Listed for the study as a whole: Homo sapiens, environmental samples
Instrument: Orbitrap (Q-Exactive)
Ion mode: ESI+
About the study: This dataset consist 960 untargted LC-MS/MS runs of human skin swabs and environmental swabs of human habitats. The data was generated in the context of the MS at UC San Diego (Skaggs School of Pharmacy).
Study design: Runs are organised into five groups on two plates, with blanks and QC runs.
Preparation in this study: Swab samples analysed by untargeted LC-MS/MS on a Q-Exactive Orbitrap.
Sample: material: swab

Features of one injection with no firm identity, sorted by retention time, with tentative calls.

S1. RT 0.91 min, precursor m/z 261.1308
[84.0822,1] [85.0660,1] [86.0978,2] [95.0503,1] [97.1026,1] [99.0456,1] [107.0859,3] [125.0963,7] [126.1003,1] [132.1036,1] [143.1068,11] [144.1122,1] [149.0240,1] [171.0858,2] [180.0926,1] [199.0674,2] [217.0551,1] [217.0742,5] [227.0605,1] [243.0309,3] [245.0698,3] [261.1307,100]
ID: Small ions: 107.0859 C8H11+. Formula: undetermined. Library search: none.

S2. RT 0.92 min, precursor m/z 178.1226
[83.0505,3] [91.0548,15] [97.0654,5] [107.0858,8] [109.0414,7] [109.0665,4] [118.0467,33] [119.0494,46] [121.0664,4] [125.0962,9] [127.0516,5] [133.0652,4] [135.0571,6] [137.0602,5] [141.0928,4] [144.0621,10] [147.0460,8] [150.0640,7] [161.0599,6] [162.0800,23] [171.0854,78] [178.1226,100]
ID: Tentative composition C11H16NO+.

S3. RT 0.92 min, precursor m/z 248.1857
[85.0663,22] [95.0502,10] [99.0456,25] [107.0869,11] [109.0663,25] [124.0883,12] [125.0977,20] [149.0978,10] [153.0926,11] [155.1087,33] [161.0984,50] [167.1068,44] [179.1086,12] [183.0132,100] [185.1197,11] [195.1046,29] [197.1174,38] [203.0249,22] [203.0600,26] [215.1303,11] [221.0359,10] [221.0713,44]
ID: Tentative composition C12H26NO4+. This scan alone may not settle the call. Some main peaks are unassigned, so the spectrum may be mixed.
